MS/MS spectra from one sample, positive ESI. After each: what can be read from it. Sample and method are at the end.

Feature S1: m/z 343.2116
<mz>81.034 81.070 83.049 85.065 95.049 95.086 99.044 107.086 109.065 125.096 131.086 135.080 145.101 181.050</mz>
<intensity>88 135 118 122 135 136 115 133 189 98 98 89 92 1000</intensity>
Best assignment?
Ion formula probably C18H31O6+. Observed at 3.6 min.
Peak formulas, by exact mass: 181.050 = C9H9O4+ (C9H22O2 lost); 145.101 = C11H13+ (C7H18O6 lost); 135.080 = C9H11O+; 131.086 = C10H11+; 125.096 = C8H13O+; 109.065 = C7H9O+; 107.086 = C8H11+; 99.044 = C5H7O2+; 95.086 = C7H11+; 95.049 = C6H7O+; 85.065 = C5H9O+; 83.049 = C5H7O+; 81.070 = C6H9+; 81.034 = C5H5O+

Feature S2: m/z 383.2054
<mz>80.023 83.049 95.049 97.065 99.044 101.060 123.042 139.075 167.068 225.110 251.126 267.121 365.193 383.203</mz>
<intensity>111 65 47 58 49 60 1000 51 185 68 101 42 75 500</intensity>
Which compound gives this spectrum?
Ion formula probably C18H32NaO7+. Another ion of the same compound would help confirm this. Observed at 3.6 min.
Peak formulas, by exact mass: 383.203 = precursor; 365.193 = C18H30NaO6+ (H2O lost); 267.121 = C12H20NaO5+ (C6H12O2 lost); 251.126 = C12H20NaO4+ (C6H12O3 lost); 225.110 = C10H18NaO4+ (C8H14O3 lost); 167.068 = C7H12NaO3+; 139.075 = C8H11O2+; 123.042 = C5H8NaO2+; 101.060 = C5H9O2+; 99.044 = C5H7O2+; 97.065 = C6H9O+; 95.049 = C6H7O+; 83.049 = C5H7O+

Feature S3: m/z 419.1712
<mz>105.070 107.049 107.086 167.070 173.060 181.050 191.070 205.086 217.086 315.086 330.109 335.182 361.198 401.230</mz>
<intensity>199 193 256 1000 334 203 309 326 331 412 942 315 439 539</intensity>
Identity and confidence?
[M+H]+ of C22H26O8; best candidate, uncertain: syringaresinol, COc1cc(C2OCC3C(c4cc(OC)c(O)c(OC)c4)OCC23)cc(OC)c1O. Observed at 3.6 min.
Peak formulas, by exact mass: 330.109 = C18H18O6+•; 315.086 = C17H15O6+ (C5H12O2 lost); 217.086 = C13H13O3+; 205.086 = C12H13O3+; 191.070 = C11H11O3+; 181.050 = C9H9O4+; 173.060 = C11H9O2+; 167.070 = C9H11O3+; 107.086 = C8H11+; 107.049 = C7H7O+; 105.070 = C8H9+
Structure candidates for C22H26O8 [M+H]+, most likely first: syringaresinol, COc1cc(C2OCC3C(c4cc(OC)c(O)c(OC)c4)OCC23)cc(OC)c1O, p=0.52; something else, p=0.48

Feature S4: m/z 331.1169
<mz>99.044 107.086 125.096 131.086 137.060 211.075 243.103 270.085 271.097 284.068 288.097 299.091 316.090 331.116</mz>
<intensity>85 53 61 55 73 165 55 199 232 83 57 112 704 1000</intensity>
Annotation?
Ion C18H19O6+, likely [M+H]+ of C18H18O6; structure open. Observed at 3.6 min.

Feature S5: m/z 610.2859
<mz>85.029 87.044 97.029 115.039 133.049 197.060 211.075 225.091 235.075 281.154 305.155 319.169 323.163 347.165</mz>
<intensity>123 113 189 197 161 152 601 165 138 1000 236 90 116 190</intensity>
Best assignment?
[M+NH4]+ of C30H40O12; a weak lead is Aceroside III, OCC1(O)COC(OCC2OC(OC3CCCCc4ccc(O)c(c4)Oc4ccc(cc4)CC3)C(O)C(O)C2O)C1O or something close to it. Observed at 3.6 min.
Peak formulas, by exact mass: 323.163 = C21H23O3+; 319.169 = C22H23O2+; 305.155 = C21H21O2+; 281.154 = C19H21O2+; 235.075 = C16H11O2+; 225.091 = C15H13O2+; 211.075 = C14H11O2+; 197.060 = C13H9O2+; 133.049 = C5H9O4+; 115.039 = C5H7O3+; 97.029 = C5H5O2+; 87.044 = C4H7O2+; 85.029 = C4H5O2+
Structure candidates for C30H40O12 [M+NH4]+, most likely first: Aceroside III, OCC1(O)COC(OCC2OC(OC3CCCCc4ccc(O)c(c4)Oc4ccc(cc4)CC3)C(O)C(O)C2O)C1O, p=0.34; OCC1(O)COC(OCC2OC(OC3CCCCc4ccc(O)c(c4)Oc4cccc(c4)CC3)C(O)C(O)C2O)C1O, p=0.13; something else, p=0.53

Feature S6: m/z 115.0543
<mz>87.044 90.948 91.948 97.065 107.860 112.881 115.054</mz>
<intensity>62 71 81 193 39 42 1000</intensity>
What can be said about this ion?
Ion formula probably C9H7+. May be an in-source fragment. Observed at 3.8 min.

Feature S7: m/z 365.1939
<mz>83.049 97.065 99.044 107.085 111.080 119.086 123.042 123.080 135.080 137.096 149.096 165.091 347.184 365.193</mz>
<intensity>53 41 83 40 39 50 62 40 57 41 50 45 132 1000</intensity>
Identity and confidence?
Ion formula probably C18H30NaO6+. Observed at 3.8 min.
Peak formulas, by exact mass: 365.193 = precursor; 347.184 = C18H28NaO5+ (H2O lost); 165.091 = C10H13O2+; 149.096 = C10H13O+; 137.096 = C9H13O+; 135.080 = C9H11O+; 123.080 = C8H11O+; 123.042 = C5H8NaO2+; 119.086 = C9H11+; 111.080 = C7H11O+; 107.085 = C8H11+; 99.044 = C5H7O2+; 97.065 = C6H9O+; 83.049 = C5H7O+

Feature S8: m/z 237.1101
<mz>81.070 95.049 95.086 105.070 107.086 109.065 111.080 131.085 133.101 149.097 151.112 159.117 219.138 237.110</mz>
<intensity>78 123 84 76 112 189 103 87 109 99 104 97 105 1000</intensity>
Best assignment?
Ion C11H18NaO4+, likely [M+Na]+ of C11H18O4; structure open. A better scan would help confirm this. Observed at 3.8 min.
Peak formulas, by exact mass: 237.110 = precursor; 151.112 = C10H15O+ (CH3NaO3 lost); 149.097 = C10H13O+ (CH5NaO3 lost); 133.101 = C10H13+ (CH5NaO4 lost); 131.085 = C10H11+ (CH7NaO4 lost); 111.080 = C7H11O+ (C4H7NaO3 lost); 109.065 = C7H9O+ (C4H9NaO3 lost); 107.086 = C8H11+ (C3H7NaO4 lost); 105.070 = C8H9+ (C3H9NaO4 lost); 95.086 = C7H11+ (C4H7NaO4 lost); 95.049 = C6H7O+ (C5H11NaO3 lost); 81.070 = C6H9+ (C5H9NaO4 lost)

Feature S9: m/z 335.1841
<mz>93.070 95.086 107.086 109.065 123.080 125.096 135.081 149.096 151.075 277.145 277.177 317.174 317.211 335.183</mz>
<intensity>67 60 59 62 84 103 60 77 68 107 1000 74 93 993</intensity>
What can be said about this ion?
Ion formula probably C17H28NaO5+. A better scan would help confirm this. Observed at 3.9 min.
Peak formulas, by exact mass: 335.183 = precursor; 277.177 = C15H26NaO3+ (C2H2O2 lost); 151.075 = C9H11O2+ (C8H17NaO3 lost); 149.096 = C10H13O+ (C7H15NaO4 lost); 135.081 = C9H11O+; 125.096 = C8H13O+; 123.080 = C8H11O+; 109.065 = C7H9O+; 107.086 = C8H11+; 95.086 = C7H11+; 93.070 = C7H9+

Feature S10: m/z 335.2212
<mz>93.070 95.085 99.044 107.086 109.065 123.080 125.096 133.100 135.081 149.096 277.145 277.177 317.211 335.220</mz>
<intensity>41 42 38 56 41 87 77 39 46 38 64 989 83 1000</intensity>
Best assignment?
Composition C20H31O4+; not identified further. A better scan would help confirm this. Observed at 3.9 min.

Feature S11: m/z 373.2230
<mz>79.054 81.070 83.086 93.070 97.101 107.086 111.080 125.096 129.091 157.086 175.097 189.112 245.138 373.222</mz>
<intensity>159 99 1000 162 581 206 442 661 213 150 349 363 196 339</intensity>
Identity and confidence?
Ion formula probably C19H33O7+. Observed at 3.9 min.
Peak formulas, by exact mass: 373.222 = precursor; 245.138 = C12H21O5+ (C7H12O2 lost); 189.112 = C9H17O4+ (C10H16O3 lost); 175.097 = C8H15O4+ (C11H18O3 lost); 157.086 = C8H13O3+; 129.091 = C7H13O2+; 125.096 = C8H13O+; 111.080 = C7H11O+; 107.086 = C8H11+; 97.101 = C7H13+; 93.070 = C7H9+; 83.086 = C6H11+; 81.070 = C6H9+; 79.054 = C6H7+

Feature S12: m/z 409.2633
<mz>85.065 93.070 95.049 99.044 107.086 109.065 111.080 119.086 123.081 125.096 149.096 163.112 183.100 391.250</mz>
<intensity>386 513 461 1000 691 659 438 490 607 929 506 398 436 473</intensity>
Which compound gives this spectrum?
Low-mass fragments fit 163.112 C11H15O+, 149.096 C10H13O+, 125.096 C8H13O+, 123.081 C8H11O+, 119.086 C9H11+, 111.080 C7H11O+, 109.065 C7H9O+, 107.086 C8H11+, 99.044 C5H7O2+, 95.049 C6H7O+, 93.070 C7H9+, 85.065 C5H9O+. Candidate ion formulas, none certain: C20H41O6S+, score 0.45; C21H37N4O2S+, score 0.10. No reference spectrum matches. Observed at 3.9 min.

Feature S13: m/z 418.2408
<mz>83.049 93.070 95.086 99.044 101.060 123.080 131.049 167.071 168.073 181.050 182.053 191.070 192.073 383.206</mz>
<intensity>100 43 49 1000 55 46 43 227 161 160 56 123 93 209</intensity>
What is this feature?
Low-mass fragments fit 167.071 C9H11O3+, 101.060 C5H9O2+, 99.044 C5H7O2+, 83.049 C5H7O+. No confident formula. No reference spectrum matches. Observed at 3.9 min.

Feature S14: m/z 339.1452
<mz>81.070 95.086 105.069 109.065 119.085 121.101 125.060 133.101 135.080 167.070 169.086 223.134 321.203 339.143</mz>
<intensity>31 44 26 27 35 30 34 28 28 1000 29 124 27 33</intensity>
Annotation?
Candidate ion formulas, none certain: C17H23O7+, score 0.16. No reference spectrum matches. Observed at 3.9 min.

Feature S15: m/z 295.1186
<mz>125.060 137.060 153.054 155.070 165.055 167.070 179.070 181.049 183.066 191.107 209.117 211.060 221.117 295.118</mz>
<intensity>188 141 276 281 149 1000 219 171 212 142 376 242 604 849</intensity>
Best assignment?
Ion formula probably C15H19O6+. Observed at 3.9 min.
Peak formulas, by exact mass: 295.118 = precursor; 221.117 = C13H17O3+ (C2H2O3 lost); 211.060 = C10H11O5+ (C5H8O lost); 209.117 = C12H17O3+ (C3H2O3 lost); 191.107 = C12H15O2+ (C3H4O4 lost); 183.066 = C9H11O4+ (C6H8O2 lost); 181.049 = C9H9O4+ (C6H10O2 lost); 179.070 = C10H11O3+ (C5H8O3 lost); 167.070 = C9H11O3+ (C6H8O3 lost); 165.055 = C9H9O3+ (C6H10O3 lost); 155.070 = C8H11O3+ (C7H8O3 lost); 153.054 = C8H9O3+ (C7H10O3 lost); 137.060 = C8H9O2+ (C7H10O4 lost); 125.060 = C7H9O2+ (C8H10O4 lost)
Structure candidates for C15H18O6 [M+H]+, most likely first: Tutin, C=C(C)C1C2OC(=O)C1C1(O)C3OC3C3(CO3)C1(C)C2O, p=0.12; Corianin, C=C(C)C1C2OC(=O)C1C1(O)C3OC3C3(O)COC2C31C, p=0.04; something else, p=0.84

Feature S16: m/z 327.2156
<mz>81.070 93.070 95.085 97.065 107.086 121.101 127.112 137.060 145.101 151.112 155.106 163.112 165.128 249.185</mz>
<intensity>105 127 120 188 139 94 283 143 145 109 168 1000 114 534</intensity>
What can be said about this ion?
Ion C18H31O5+, likely [M+H]+ of C18H30O5; structure open. Observed at 3.9 min.
Peak formulas, by exact mass: 249.185 = C16H25O2+ (C2H6O3 lost); 165.128 = C11H17O+ (C7H14O4 lost); 163.112 = C11H15O+ (C7H16O4 lost); 155.106 = C9H15O2+ (C9H16O3 lost); 151.112 = C10H15O+ (C8H16O4 lost); 145.101 = C11H13+ (C7H18O5 lost); 137.060 = C8H9O2+ (C10H22O3 lost); 127.112 = C8H15O+; 121.101 = C9H13+; 107.086 = C8H11+; 97.065 = C6H9O+; 95.085 = C7H11+; 93.070 = C7H9+; 81.070 = C6H9+

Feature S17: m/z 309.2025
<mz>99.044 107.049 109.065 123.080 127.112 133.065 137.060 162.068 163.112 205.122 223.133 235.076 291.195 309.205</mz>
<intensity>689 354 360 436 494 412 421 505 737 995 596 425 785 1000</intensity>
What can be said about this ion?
Low-mass fragments fit 127.112 C8H15O+, 109.065 C7H9O+, 107.049 C7H7O+, 99.044 C5H7O2+. No confident formula. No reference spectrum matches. Observed at 3.9 min.

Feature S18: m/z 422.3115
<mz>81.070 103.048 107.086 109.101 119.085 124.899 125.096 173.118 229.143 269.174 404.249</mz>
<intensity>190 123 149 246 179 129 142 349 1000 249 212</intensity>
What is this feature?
Ion C21H44NO7+, likely [M+NH4]+ of C21H40O7; structure open. Likely class: Fatty Acyls. Observed at 4.0 min.
Peak formulas, by exact mass: 229.143 = C12H21O4+ (C9H23NO3 lost); 173.118 = C9H17O3+; 125.096 = C8H13O+; 119.085 = C9H11+; 109.101 = C8H13+; 107.086 = C8H11+; 81.070 = C6H9+

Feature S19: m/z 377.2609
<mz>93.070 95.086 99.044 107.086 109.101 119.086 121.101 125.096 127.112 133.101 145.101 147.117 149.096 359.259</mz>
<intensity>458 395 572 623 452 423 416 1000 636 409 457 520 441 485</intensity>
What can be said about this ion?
Low-mass fragments fit 149.096 C10H13O+, 147.117 C11H15+, 145.101 C11H13+, 133.101 C10H13+, 127.112 C8H15O+, 125.096 C8H13O+, 121.101 C9H13+, 119.086 C9H11+, 109.101 C8H13+, 107.086 C8H11+, 99.044 C5H7O2+, 95.086 C7H11+, 93.070 C7H9+. No confident formula. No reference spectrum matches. Observed at 4.0 min.

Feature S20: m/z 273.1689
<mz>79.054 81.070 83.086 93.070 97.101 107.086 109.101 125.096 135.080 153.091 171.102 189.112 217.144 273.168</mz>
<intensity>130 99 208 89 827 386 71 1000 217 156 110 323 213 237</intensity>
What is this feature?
Ion C14H25O5+, likely [M+H]+ of C14H24O5; structure open. Observed at 4.0 min.
Peak formulas, by exact mass: 273.168 = precursor; 217.144 = C11H21O4+ (C3H4O lost); 189.112 = C9H17O4+ (C5H8O lost); 171.102 = C9H15O3+ (C5H10O2 lost); 153.091 = C9H13O2+ (C5H12O3 lost); 135.080 = C9H11O+ (C5H14O4 lost); 125.096 = C8H13O+ (C6H12O4 lost); 109.101 = C8H13+ (C6H12O5 lost); 107.086 = C8H11+ (C6H14O5 lost); 97.101 = C7H13+ (C7H12O5 lost); 93.070 = C7H9+ (C7H16O5 lost); 83.086 = C6H11+ (C8H14O5 lost); 81.070 = C6H9+ (C8H16O5 lost); 79.054 = C6H7+ (C8H18O5 lost)

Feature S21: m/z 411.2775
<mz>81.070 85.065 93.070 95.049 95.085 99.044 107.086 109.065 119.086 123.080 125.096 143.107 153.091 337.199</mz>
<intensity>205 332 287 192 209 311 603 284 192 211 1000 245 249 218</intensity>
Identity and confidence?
Low-mass fragments fit 143.107 C8H15O2+, 125.096 C8H13O+, 123.080 C8H11O+, 119.086 C9H11+, 109.065 C7H9O+, 107.086 C8H11+, 99.044 C5H7O2+, 95.085 C7H11+, 95.049 C6H7O+, 93.070 C7H9+, 85.065 C5H9O+, 81.070 C6H9+. No confident formula. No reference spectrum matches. Observed at 4.0 min.

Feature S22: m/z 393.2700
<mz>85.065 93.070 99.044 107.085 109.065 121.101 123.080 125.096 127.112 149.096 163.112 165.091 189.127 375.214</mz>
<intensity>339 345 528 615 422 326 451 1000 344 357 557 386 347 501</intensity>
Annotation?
Low-mass fragments fit 163.112 C11H15O+, 149.096 C10H13O+, 127.112 C8H15O+, 125.096 C8H13O+, 123.080 C8H11O+, 121.101 C9H13+, 109.065 C7H9O+, 107.085 C8H11+, 99.044 C5H7O2+, 93.070 C7H9+, 85.065 C5H9O+. Candidate ion formulas, none certain: C17H37N4O6+, score 0.16. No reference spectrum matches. Observed at 4.0 min.

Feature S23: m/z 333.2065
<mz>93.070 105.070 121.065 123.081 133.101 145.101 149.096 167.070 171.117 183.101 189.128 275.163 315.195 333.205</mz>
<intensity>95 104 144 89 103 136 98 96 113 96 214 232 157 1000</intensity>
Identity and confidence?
Composition C20H29O4+; not identified further. Observed at 4.1 min.
Peak formulas, by exact mass: 333.205 = precursor; 315.195 = C20H27O3+ (H2O lost); 189.128 = C13H17O+ (C7H12O3 lost); 183.101 = C10H15O3+ (C10H14O lost); 171.117 = C13H15+ (C7H14O4 lost); 167.070 = C9H11O3+ (C11H18O lost); 149.096 = C10H13O+ (C10H16O3 lost); 145.101 = C11H13+ (C9H16O4 lost); 133.101 = C10H13+; 123.081 = C8H11O+; 121.065 = C8H9O+; 105.070 = C8H9+; 93.070 = C7H9+

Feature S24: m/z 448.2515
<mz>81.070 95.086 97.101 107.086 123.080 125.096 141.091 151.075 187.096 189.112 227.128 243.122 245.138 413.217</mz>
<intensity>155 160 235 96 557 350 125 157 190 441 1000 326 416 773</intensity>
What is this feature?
Ion formula probably C21H38NO9+. Observed at 4.1 min.
Peak formulas, by exact mass: 413.217 = C21H33O8+ (H2O + NH3 lost); 245.138 = C12H21O5+; 243.122 = C12H19O5+; 227.128 = C12H19O4+; 189.112 = C9H17O4+; 187.096 = C9H15O4+; 151.075 = C9H11O2+; 141.091 = C8H13O2+; 125.096 = C8H13O+; 123.080 = C8H11O+; 107.086 = C8H11+; 97.101 = C7H13+; 95.086 = C7H11+; 81.070 = C6H9+

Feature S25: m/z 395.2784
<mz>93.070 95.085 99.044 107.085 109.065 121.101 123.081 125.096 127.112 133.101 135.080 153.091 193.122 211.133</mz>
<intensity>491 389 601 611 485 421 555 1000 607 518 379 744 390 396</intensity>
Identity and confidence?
Ion C23H39O5+, likely [M+H]+ of C23H38O5; structure open. A better scan would help confirm this. Observed at 4.1 min.
Peak formulas, by exact mass: 211.133 = C12H19O3+ (C11H20O2 lost); 193.122 = C12H17O2+; 153.091 = C9H13O2+; 135.080 = C9H11O+; 133.101 = C10H13+; 127.112 = C8H15O+; 125.096 = C8H13O+; 123.081 = C8H11O+; 121.101 = C9H13+; 109.065 = C7H9O+; 107.085 = C8H11+; 99.044 = C5H7O2+; 95.085 = C7H11+; 93.070 = C7H9+

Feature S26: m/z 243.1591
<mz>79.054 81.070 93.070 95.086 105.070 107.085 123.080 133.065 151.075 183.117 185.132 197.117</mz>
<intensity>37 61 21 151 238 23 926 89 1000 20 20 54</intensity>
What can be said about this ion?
Ion C13H23O4+, likely [M+H]+ of C13H22O4; structure open. Observed at 4.1 min.
Peak formulas, by exact mass: 197.117 = C11H17O3+ (C2H6O lost); 133.065 = C9H9O+ (C4H14O3 lost); 123.080 = C8H11O+ (C5H12O3 lost); 105.070 = C8H9+ (C5H14O4 lost); 95.086 = C7H11+ (C6H12O4 lost); 81.070 = C6H9+ (C7H14O4 lost)

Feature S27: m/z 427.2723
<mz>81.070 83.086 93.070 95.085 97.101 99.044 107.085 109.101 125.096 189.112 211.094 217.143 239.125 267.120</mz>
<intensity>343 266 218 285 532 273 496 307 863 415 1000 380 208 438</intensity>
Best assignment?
Low-mass fragments fit 125.096 C8H13O+, 109.101 C8H13+, 107.085 C8H11+, 97.101 C7H13+, 95.085 C7H11+, 93.070 C7H9+, 83.086 C6H11+, 81.070 C6H9+. No confident formula. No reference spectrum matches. Observed at 4.1 min.

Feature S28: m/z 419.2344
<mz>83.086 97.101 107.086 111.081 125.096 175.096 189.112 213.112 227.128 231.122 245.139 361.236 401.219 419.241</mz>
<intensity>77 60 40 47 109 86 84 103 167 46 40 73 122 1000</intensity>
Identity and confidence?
Low-mass fragments fit 125.096 C8H13O+, 111.081 C7H11O+, 107.086 C8H11+, 97.101 C7H13+, 83.086 C6H11+. No confident formula. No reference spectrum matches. Observed at 4.1 min.

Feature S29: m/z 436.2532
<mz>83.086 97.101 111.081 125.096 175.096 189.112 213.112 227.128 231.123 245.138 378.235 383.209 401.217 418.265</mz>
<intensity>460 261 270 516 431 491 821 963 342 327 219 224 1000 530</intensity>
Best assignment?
Ion formula probably C20H38NO9+. Observed at 4.1 min.
Peak formulas, by exact mass: 401.217 = C20H33O8+ (H2O + NH3 lost); 245.138 = C12H21O5+ (C8H17NO4 lost); 231.123 = C11H19O5+; 227.128 = C12H19O4+; 213.112 = C11H17O4+; 189.112 = C9H17O4+; 175.096 = C8H15O4+; 125.096 = C8H13O+; 111.081 = C7H11O+; 97.101 = C7H13+; 83.086 = C6H11+

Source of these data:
Source given for the study: Homo sapiens
MS platform: Q Exactive
Preparation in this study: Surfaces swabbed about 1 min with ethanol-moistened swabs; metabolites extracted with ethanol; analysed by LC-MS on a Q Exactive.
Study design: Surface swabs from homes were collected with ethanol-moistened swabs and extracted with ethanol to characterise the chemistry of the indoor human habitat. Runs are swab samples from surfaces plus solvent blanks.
Setting: house
Material: surface swab
Extract: ethanol
Project: Homechem LCMS data
